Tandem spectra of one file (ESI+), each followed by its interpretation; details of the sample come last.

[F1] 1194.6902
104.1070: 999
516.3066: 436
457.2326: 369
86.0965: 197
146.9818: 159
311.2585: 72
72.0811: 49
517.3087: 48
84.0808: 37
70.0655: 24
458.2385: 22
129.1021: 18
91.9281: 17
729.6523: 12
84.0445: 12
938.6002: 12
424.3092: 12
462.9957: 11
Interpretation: By mass alone: 104.1070 C5H14NO+, 86.0965 C5H12N+. Possible markers: 104.1070 (choline), 86.0965 (leucine or isoleucine immonium). It comes off at 5.8 min.

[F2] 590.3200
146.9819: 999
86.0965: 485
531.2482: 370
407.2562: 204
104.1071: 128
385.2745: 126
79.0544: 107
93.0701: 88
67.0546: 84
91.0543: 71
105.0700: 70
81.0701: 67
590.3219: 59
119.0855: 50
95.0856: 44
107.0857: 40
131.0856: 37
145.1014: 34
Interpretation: A weak lead: LPC 22:6, C30H50NO7P, [M+Na]+. Estimated probability 0.60. It comes off at 5.9 min.
Assigned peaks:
  67.0546 C5H7+
  79.0544 C6H7+
  81.0701 C6H9+
  86.0965 C5H12N+
  91.0543 C7H7+
  93.0701 C7H9+
  95.0856 C7H11+
  104.1071 C5H14NO+
  105.0700 C8H9+
  107.0857 C8H11+
  119.0855 C9H11+
  146.9819 C2H5NaO4P+
  385.2745 C25H37O3+
  531.2482 C27H41NaO7P+
  590.3219 C30H50NNaO7P+ precursor

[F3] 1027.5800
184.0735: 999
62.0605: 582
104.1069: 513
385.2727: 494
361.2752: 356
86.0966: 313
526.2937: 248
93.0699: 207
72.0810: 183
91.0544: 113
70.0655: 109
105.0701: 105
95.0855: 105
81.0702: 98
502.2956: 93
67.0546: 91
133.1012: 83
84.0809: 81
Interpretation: By mass alone: 133.1012 C10H13+, 105.0701 C8H9+, 104.1069 C5H14NO+, 95.0855 C7H11+, 93.0699 C7H9+, 91.0544 C7H7+, 86.0966 C5H12N+, 84.0809 C5H10N+, 81.0702 C6H9+, 72.0810 C4H10N+, 70.0655 C4H8N+, 67.0546 C5H7+, 62.0605 C2H8NO+. Possible markers: 104.1069 (choline). It comes off at 6.0 min.

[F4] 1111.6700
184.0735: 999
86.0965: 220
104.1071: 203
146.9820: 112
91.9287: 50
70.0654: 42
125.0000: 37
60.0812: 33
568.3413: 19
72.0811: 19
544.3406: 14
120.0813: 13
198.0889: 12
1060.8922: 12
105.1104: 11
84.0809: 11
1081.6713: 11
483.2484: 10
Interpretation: By mass alone: 104.1071 C5H14NO+, 86.0965 C5H12N+. Possible markers: 104.1071 (choline). It comes off at 6.0 min.

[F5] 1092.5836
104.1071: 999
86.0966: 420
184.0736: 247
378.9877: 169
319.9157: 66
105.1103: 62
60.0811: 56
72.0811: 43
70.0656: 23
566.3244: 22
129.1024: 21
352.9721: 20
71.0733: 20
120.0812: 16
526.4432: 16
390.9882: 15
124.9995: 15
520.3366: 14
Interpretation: By mass alone: 104.1071 C5H14NO+, 86.0966 C5H12N+, 60.0811 C3H10N+. Possible markers: 104.1071 (choline). It comes off at 6.0 min.

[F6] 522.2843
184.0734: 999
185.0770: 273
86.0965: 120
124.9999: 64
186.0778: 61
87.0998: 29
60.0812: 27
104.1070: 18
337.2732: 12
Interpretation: Probably LPS 18:2, C24H44NO9P, as [M+H]+. This scan alone may not settle the call. Estimated probability 0.80. It comes off at 5.9 min.
Assigned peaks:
  86.0965 C5H12N+
  124.9999 C2H6O4P+
  184.0734 C5H15NO4P+

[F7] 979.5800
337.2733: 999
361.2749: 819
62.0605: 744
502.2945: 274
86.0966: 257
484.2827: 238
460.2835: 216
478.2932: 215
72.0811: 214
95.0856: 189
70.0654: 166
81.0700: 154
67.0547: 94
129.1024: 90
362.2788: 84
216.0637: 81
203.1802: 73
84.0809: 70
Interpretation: By mass alone: 95.0856 C7H11+, 86.0966 C5H12N+, 84.0809 C5H10N+, 81.0700 C6H9+, 72.0811 C4H10N+, 70.0654 C4H8N+, 67.0547 C5H7+, 62.0605 C2H8NO+. Possible markers: 86.0966 (leucine or isoleucine immonium), 70.0654 (proline immonium). It comes off at 6.0 min.

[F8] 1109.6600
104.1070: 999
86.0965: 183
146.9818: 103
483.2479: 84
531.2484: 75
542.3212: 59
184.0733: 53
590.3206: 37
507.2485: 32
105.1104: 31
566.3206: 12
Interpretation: Best ion formula, uncertain: C56H100N2NaO14P2+. Estimated probability 0.64. It comes off at 6.0 min.
Assigned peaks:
  86.0965 C5H12N+
  104.1070 C5H14NO+
  146.9818 C2H5NaO4P+

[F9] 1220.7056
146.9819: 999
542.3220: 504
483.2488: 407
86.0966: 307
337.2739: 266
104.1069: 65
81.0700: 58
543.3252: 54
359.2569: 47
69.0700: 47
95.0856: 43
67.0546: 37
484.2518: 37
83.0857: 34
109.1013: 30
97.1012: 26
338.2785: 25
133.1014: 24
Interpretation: By mass alone: 104.1069 C5H14NO+, 86.0966 C5H12N+, 81.0700 C6H9+. It comes off at 5.9 min.

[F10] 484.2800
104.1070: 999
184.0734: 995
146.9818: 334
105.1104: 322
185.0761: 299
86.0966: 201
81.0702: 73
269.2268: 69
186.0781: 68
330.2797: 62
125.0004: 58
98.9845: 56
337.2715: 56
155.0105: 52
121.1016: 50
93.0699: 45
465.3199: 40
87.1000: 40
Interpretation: Best ion formula, uncertain: C23H44NNaO6P+. Likely class: Glycerophospholipids. This scan alone may not settle the call. Estimated probability 0.88. It comes off at 6.0 min.
Assigned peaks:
  81.0702 C6H9+
  86.0966 C5H12N+
  93.0699 C7H9+
  104.1070 C5H14NO+
  121.1016 C9H13+
  146.9818 C2H5NaO4P+
  269.2268 C20H29+
  330.2797 C22H36NO+
  337.2715 C19H38NaO3+

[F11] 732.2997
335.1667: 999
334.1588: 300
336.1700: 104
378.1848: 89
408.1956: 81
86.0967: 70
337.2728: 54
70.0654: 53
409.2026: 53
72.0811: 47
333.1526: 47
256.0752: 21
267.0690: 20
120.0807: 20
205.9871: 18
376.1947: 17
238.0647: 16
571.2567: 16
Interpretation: By mass alone: 86.0967 C5H12N+, 70.0654 C4H8N+. Candidate ion formulas, none certain: C38H47NNaO12+, score 0.09. It comes off at 5.8 min.

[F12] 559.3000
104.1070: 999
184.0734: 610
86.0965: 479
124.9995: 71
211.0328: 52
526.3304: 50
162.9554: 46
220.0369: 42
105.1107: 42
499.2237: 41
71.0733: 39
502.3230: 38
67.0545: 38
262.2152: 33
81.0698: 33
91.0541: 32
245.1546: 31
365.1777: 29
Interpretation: By mass alone: 104.1070 C5H14NO+, 86.0965 C5H12N+. Possible markers: 104.1070 (choline). It comes off at 6.0 min.

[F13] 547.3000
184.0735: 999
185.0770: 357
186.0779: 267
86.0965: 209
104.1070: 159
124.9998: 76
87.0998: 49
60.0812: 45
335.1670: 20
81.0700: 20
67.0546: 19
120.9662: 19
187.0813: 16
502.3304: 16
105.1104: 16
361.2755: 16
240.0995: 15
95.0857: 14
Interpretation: By mass alone: 104.1070 C5H14NO+, 86.0965 C5H12N+. Possible markers: 104.1070 (choline). It comes off at 5.9 min.

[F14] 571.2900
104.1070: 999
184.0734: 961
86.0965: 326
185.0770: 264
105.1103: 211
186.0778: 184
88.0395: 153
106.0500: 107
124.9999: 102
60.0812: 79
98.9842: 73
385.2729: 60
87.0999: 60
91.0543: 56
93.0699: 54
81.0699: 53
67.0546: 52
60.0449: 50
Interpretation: By mass alone: 106.0500 C3H8NO3+, 104.1070 C5H14NO+, 93.0699 C7H9+, 91.0543 C7H7+, 88.0395 C3H6NO2+, 86.0965 C5H12N+, 81.0699 C6H9+, 67.0546 C5H7+, 60.0812 C3H10N+, 60.0449 C2H6NO+. Possible markers: 104.1070 (choline). It comes off at 6.0 min.

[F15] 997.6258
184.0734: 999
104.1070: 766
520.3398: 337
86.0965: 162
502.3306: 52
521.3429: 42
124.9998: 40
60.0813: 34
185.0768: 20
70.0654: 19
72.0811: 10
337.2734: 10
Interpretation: By mass alone: 104.1070 C5H14NO+, 86.0965 C5H12N+. Possible markers: 104.1070 (choline). It comes off at 6.0 min.

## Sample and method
Sample origin: Mus musculus
Instrument: Q Exactive
Sample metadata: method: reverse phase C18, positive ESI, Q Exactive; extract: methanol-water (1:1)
Title: ABX 3D Mouse Plates 1-16
